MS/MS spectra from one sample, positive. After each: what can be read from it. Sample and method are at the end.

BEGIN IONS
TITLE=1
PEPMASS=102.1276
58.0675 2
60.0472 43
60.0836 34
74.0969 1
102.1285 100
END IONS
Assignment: Best ion formula, uncertain: C6H16N+. Eluted at 2.9 min.

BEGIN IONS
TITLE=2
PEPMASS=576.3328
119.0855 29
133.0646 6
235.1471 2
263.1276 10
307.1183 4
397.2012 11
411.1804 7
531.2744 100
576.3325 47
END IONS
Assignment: Mass differences fit C2H7N to 531.2744. By mass alone: 119.0855 C9H11+. Tentative formulas, best first: C35H46NO6+, score 0.21; C28H51NO9P+, score 0.12. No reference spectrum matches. Eluted at 3.0 min.

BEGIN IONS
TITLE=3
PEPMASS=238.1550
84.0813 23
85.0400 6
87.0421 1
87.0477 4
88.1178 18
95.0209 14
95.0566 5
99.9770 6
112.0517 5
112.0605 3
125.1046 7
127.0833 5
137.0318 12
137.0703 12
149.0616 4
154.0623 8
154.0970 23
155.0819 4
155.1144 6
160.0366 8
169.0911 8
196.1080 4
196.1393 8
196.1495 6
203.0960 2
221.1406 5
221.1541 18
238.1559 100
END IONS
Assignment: Mass differences fit C3H6 to 196.1080. By mass alone: 85.0400 C3H5N2O+, 84.0813 C5H10N+. Often a marker: 84.0813 (lysine or pipecolate immonium); isomers are possible. Tentative formulas, best first: C12H20N3O2+, score 0.13. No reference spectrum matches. Eluted at 3.0 min.

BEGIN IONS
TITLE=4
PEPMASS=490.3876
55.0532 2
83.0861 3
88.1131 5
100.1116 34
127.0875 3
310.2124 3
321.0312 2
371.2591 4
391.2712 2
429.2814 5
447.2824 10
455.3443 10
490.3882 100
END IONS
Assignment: Ion C30H52NO4+, likely [M+H]+ of C30H51NO4; structure open. Class: Steroids and steroid derivatives. This scan alone may not settle the call. Confidence 0.78. Eluted at 2.9 min.
Fragment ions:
  490.3882: C30H52NO4+ (precursor)
  100.1116: C6H14N+
  88.1131: C5H14N+
  83.0861: C6H11+
  55.0532: C4H7+

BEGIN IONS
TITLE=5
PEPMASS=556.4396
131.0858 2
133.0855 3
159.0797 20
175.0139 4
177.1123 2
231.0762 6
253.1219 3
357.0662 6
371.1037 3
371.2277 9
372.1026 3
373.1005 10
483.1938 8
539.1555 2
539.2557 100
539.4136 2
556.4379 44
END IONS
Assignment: Best ion formula, uncertain: C28H62NO9+. Much of the strong signal is not assigned to this ion. Eluted at 2.9 min.

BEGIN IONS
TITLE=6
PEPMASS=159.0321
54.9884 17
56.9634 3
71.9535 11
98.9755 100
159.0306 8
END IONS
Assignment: Reads as inorganic or metal-containing ion. Confidence 0.80. Eluted at 2.9 min.

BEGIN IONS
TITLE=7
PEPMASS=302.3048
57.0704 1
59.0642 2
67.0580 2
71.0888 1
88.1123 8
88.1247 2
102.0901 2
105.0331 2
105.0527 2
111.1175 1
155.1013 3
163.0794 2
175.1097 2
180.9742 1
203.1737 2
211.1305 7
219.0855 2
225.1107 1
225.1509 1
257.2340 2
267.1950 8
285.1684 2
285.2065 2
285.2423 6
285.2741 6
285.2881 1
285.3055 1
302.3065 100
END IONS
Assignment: Best ion formula, uncertain: C18H40NO2+. Eluted at 3.1 min.

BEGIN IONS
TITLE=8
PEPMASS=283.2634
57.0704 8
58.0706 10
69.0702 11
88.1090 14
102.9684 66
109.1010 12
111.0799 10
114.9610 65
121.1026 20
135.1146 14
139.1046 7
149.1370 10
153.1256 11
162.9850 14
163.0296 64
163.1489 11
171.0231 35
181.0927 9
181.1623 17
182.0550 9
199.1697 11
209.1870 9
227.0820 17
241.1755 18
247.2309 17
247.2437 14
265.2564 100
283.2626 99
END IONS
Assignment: Best ion formula, uncertain: C18H35O2+. Eluted at 3.0 min.

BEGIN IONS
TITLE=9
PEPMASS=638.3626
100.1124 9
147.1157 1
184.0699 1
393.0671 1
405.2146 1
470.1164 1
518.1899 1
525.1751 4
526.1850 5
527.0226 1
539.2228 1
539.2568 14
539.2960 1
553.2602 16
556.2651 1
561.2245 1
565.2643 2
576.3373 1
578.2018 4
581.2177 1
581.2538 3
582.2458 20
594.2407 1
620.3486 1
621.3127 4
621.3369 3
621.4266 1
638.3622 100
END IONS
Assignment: Mass differences fit NH3 to 621.3369. By mass alone: 100.1124 C6H14N+. No confident formula. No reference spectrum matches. Eluted at 3.0 min.

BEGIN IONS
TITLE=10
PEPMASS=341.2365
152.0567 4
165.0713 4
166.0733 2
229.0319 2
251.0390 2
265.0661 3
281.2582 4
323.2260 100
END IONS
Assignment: Probably not a sample metabolite as such: calcium adduct ion, CaC18H37O3+. Confidence 0.53. Eluted at 3.1 min.

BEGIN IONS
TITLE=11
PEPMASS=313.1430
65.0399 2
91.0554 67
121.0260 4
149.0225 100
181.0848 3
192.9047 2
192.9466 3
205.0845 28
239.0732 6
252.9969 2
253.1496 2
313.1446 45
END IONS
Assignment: Best ion formula, uncertain: C19H21O4+. This ion alone may not settle the call. Confidence 0.70. Eluted at 3.0 min.
Fragment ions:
  313.1446: C19H21O4+ (precursor)
  149.0225: C8H5O3+
  91.0554: C7H7+

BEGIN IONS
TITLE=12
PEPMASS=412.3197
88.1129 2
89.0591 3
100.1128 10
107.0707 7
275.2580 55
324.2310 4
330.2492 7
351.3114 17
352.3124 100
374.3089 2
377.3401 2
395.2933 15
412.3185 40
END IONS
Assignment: Mass differences fit NH3 to 395.2933. By mass alone: 107.0707 C4H11O3+, 100.1128 C6H14N+. No confident formula. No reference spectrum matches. Eluted at 3.1 min.

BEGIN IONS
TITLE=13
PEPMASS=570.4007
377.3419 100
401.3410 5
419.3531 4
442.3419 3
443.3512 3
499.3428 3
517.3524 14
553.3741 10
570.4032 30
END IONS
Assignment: [M+NH4]+ of C31H52O8; a weak lead is CCCCCCCCCCCCCCCCCCCc1cc(O)cc(OC2OC(C(=O)O)C(O)C(O)C2O)c1 or something close to it. Confidence 0.70. Eluted at 2.9 min.
Fragment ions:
  570.4032: C31H56NO8+ (precursor)
  553.3741: C31H53O8+ (loss of NH3)
  517.3524: C31H49O6+ (loss of 2 H2O + NH3)
  401.3410: C27H45O2+
  377.3419: C25H45O2+
Candidates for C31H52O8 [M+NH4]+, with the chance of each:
  CCCCCCCCCCCCCCCCCCCc1cc(O)cc(OC2OC(C(=O)O)C(O)C(O)C2O)c1: 70%
  something else: 30%

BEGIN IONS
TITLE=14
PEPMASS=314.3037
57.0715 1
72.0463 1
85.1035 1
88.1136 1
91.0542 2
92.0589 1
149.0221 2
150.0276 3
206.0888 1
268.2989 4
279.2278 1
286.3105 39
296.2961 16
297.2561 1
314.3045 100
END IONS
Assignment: Ion C19H40NO2+, likely [M+H]+ of C19H39NO2; structure open. Confidence 0.81. Eluted at 2.9 min.
Fragment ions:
  314.3045: C19H40NO2+ (precursor)
  296.2961: C19H38NO+ (loss of H2O)
  286.3105: C18H40NO+ (loss of CO)
  268.2989: C18H38N+ (loss of CH2O2)
  91.0542: C7H7+
Candidates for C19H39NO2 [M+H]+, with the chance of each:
  N-(1-hydroxyoctadecan-2-yl)formamide, CCCCCCCCCCCCCCCCC(CO)NC=O: 16%
  something else: 84%

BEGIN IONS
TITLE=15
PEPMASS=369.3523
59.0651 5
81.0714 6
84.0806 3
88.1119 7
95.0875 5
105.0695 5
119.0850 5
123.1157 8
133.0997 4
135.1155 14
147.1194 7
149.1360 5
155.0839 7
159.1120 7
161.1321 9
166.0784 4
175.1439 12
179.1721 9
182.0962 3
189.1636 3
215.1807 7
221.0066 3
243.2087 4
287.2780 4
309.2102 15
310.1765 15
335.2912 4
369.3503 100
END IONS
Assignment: By mass alone: 88.1119 C5H14N+, 84.0806 C5H10N+. Often a marker: 84.0806 (lysine or pipecolate immonium); isomers are possible. No confident formula. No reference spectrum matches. Eluted at 2.9 min.

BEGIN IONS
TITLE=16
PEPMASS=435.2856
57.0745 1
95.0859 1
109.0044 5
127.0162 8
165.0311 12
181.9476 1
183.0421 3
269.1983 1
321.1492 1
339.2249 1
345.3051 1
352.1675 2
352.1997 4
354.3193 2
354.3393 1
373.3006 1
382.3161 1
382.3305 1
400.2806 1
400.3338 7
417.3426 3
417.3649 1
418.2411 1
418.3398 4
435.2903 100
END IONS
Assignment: Best ion formula, uncertain: C22H44O6P+. This ion alone may not settle the call. Confidence 0.61. Eluted at 3.2 min.
Fragment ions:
  435.2903: C22H44O6P+ (precursor)
  183.0421: C5H12O5P+
  165.0311: C5H10O4P+
  127.0162: C2H8O4P+
  109.0044: C2H6O3P+
  95.0859: C7H11+

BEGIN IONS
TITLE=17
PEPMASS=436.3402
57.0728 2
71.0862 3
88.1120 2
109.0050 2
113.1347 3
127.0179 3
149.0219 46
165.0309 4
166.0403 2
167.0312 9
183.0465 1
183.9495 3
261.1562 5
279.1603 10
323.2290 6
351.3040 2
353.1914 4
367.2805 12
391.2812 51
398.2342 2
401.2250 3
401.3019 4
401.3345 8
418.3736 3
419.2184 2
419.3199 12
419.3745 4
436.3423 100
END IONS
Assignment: Composition C26H46NO4+; not identified further. This scan alone may not settle the call. Eluted at 3.1 min.

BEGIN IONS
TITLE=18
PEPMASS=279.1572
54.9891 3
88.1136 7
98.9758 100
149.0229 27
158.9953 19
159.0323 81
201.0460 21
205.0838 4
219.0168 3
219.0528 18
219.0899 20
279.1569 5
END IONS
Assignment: Probably not a sample metabolite as such: calcium adduct ion, CaC10H27N2O4+. Confidence 0.73. Eluted at 2.9 min.

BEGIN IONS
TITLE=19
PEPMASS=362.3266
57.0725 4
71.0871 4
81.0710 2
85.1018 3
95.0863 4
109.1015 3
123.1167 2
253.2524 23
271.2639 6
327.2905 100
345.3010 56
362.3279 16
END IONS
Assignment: Probably MG 17:0, C20H40O4, as [M+NH4]+. Confidence 0.83. Eluted at 3.1 min.
Fragment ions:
  362.3279: C20H44NO4+ (precursor)
  345.3010: C20H41O4+ (loss of NH3)
  327.2905: C20H39O3+ (loss of H2O + NH3)
  271.2639: C17H35O2+ (loss of C3H9NO2)
  253.2524: C17H33O+

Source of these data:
Source: Rattus norvegicus
Method: RP LC-QTOF
Material: plasma
Sex: Male
Strain: high capacity runner (HCR)
Time: 14 week of age
Treatment: untrained control
Title: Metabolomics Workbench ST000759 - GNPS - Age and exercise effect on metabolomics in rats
